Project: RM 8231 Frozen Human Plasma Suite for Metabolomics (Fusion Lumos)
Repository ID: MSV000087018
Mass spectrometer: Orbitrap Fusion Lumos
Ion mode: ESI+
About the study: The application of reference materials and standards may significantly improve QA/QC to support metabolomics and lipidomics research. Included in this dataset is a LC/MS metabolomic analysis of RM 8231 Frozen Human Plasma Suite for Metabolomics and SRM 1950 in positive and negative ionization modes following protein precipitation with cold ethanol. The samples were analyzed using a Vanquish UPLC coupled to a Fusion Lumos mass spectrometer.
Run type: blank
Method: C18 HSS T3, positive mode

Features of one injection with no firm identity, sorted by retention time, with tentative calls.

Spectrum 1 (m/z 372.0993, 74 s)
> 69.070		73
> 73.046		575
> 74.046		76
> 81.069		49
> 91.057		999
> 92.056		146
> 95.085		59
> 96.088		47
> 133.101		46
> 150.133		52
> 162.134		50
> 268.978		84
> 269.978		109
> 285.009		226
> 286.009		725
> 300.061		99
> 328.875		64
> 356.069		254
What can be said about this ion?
Fragments with one fitting formula: 95.085 C7H11+, 69.070 C5H9+. No confident formula. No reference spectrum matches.

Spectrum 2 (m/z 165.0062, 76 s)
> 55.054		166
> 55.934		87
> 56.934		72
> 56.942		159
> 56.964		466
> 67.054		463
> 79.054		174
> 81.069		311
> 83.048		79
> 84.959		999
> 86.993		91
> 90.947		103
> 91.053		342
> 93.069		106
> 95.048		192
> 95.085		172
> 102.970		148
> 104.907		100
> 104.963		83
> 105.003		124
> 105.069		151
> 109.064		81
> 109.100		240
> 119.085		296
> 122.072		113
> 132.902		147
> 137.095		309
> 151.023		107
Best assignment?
No confident formula. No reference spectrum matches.

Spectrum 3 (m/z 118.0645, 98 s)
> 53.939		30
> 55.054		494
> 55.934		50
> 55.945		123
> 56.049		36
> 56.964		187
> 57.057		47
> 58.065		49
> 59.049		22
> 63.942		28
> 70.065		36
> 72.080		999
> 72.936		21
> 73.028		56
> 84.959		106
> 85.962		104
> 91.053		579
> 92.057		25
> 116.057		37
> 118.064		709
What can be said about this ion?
Ion formula probably C8H8N+.

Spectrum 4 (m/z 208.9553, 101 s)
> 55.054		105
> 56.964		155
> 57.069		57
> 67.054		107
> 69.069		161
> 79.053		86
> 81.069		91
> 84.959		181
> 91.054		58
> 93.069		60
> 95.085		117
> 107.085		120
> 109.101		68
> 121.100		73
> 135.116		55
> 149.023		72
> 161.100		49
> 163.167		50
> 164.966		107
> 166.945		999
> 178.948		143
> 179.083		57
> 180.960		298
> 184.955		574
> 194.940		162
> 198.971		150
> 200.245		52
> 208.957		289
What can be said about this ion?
Neutral losses: CO to 180.960, C2H2O to 166.945, CO2 to 164.966. No confident formula. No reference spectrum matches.

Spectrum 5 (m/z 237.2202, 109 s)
> 55.054		438 = C4H7+
> 56.964		226
> 57.033		116 = C3H5O+
> 57.069		316 = C4H9+
> 67.054		315 = C5H7+
> 69.069		609 = C5H9+
> 73.046		455
> 79.054		281 = C6H7+
> 81.069		557 = C6H9+
> 83.085		374 = C6H11+
> 84.959		513
> 91.056		457
> 93.069		266 = C7H9+
> 95.085		437 = C7H11+
> 97.064		135 = C6H9O+
> 97.100		155 = C7H13+
> 98.974		111
> 107.051		208
> 107.084		212 = C8H11+
> 109.101		205 = C8H13+
> 121.101		238 = C9H13+
> 135.116		209 = C10H15+
> 165.973		197
> 192.963		265
> 206.978		157
> 222.976		138
> 223.062		999
> 237.220		131 = C16H29O+ precursor
Best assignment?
Ion formula C16H29O+; adduct and structure open.

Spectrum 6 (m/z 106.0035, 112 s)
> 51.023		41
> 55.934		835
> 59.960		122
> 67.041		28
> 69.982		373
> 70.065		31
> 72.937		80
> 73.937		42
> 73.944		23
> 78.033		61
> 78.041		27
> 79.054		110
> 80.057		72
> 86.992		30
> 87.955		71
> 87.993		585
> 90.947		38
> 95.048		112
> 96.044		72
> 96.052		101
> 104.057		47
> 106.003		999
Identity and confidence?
Neutral losses: H2O to 87.993, 2 H2O to 69.982, C2H6O to 59.960. No confident formula. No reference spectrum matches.

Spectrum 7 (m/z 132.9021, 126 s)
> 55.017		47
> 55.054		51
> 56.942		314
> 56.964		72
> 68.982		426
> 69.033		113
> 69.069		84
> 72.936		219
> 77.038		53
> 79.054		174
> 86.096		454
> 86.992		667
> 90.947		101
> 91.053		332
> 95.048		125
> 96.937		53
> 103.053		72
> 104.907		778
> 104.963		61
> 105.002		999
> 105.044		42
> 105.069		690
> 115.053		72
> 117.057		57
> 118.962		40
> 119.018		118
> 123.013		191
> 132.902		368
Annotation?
Neutral losses: CO to 104.907. No confident formula. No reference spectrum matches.

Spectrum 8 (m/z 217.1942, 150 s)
> 55.054		259 = C4H7+
> 56.964		396
> 57.069		179 = C4H9+
> 67.054		208 = C5H7+
> 69.069		138 = C5H9+
> 77.038		150 = C6H5+
> 79.054		348 = C6H7+
> 81.069		386 = C6H9+
> 84.959		529
> 91.053		155 = C7H7+
> 93.069		393 = C7H9+
> 95.048		650
> 95.085		200 = C7H11+
> 98.975		244
> 105.044		157
> 105.069		142 = C8H9+
> 107.085		453 = C8H11+
> 119.085		181 = C9H11+ (loss of C7H14)
> 121.100		601 = C9H13+ (loss of C7H12)
> 133.100		137 = C10H13+ (loss of C6H12)
> 135.116		297 = C10H15+ (loss of C6H10)
> 149.132		148 = C11H17+ (loss of C5H8)
> 161.131		150 = C12H17+ (loss of C4H8)
> 165.974		232
> 190.987		168
> 192.964		183
> 203.142		999
> 204.999		245
Identity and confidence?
Ion formula probably C16H25+. This spectrum alone may not be enough to confirm it.

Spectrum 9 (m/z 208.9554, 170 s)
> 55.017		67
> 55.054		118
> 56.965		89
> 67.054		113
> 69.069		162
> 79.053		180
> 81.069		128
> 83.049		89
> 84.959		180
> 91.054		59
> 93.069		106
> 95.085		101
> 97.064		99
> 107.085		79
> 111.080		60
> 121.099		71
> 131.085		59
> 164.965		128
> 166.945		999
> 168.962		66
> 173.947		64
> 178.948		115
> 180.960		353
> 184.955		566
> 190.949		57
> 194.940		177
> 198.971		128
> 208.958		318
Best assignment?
Neutral losses: CO to 180.960, C2H2O to 166.945, CO2 to 164.965. No confident formula. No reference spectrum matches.

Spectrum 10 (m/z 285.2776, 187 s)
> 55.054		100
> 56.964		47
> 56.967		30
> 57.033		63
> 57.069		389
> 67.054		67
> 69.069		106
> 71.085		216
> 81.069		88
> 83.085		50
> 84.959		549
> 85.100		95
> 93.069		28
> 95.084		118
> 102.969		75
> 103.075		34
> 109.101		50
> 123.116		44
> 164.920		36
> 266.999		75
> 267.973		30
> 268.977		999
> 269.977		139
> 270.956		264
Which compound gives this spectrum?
Ion formula C18H37O2+; adduct and structure open. Much of the strong signal is not assigned to this ion.

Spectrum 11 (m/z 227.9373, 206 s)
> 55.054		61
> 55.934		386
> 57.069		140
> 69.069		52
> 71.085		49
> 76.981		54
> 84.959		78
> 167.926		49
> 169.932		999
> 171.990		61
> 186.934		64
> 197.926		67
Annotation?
Likely inorganic or metal-containing ion.

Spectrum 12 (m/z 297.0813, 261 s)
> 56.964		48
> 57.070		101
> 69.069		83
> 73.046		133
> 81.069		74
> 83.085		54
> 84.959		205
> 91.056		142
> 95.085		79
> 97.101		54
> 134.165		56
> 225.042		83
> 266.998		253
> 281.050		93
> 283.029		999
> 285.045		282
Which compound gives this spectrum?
Fragments with one fitting formula: 95.085 C7H11+, 83.085 C6H11+, 81.069 C6H9+, 69.069 C5H9+, 57.070 C4H9+. No confident formula. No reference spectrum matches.

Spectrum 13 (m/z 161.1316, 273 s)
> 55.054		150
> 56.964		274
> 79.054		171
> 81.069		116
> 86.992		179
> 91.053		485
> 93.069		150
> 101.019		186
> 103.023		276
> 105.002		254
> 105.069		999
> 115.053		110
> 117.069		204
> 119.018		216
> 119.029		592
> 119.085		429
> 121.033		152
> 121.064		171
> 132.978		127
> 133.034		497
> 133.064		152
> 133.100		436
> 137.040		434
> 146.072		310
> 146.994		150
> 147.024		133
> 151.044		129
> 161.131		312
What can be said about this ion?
Ion formula C12H17+; adduct and structure open.

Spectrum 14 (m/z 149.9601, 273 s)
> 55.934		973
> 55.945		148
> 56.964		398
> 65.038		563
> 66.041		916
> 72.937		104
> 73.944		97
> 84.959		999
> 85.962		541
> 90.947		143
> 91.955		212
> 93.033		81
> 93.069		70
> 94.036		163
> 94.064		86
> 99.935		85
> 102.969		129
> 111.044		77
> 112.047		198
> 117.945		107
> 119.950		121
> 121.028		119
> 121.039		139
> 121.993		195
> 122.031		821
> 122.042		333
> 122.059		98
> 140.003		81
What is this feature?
Neutral losses: CH2O to 119.950. No confident formula. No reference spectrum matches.

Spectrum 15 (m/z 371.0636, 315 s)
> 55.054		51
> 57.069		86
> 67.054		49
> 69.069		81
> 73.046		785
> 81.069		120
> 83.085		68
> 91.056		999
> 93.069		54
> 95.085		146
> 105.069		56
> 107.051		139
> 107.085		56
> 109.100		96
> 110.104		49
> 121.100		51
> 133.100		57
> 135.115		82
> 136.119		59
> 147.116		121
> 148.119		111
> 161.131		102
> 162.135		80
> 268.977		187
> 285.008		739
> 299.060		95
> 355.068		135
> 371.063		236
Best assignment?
Likely siloxane background ion.

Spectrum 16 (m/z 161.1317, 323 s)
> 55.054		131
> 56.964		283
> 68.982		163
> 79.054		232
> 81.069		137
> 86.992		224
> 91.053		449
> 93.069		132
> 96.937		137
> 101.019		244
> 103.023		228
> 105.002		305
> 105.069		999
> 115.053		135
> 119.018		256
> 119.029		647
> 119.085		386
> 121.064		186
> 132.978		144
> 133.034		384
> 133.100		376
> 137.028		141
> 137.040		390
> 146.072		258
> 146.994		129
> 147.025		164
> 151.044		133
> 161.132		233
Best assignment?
Ion formula probably C12H17+. Much of the strong signal is not assigned to this ion.

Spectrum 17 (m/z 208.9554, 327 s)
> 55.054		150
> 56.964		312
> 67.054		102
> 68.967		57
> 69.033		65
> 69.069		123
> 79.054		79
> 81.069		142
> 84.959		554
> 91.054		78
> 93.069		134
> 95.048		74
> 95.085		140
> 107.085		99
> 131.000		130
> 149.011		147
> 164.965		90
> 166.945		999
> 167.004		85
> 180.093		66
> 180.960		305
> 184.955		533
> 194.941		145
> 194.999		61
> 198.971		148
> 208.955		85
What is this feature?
Neutral losses: CO to 180.960, C2H2O to 166.945. No confident formula. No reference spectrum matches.

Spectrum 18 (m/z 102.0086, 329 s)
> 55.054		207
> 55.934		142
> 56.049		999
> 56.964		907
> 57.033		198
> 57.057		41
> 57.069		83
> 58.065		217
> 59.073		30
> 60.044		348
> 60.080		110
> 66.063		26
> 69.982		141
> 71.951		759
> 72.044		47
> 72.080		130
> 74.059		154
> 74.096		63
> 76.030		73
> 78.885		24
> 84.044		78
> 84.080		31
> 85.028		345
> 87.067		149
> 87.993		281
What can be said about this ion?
Neutral losses: CH4O to 69.982. No confident formula. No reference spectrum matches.

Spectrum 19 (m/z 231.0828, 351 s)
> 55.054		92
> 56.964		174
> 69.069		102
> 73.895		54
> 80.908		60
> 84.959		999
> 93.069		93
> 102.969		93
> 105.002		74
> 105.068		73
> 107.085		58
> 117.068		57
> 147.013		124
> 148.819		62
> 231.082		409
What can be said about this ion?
Ion formula C8H16NaO6+; adduct and structure open. Another ion of the same compound would help confirm this. Much of the strong signal is not assigned to this ion.
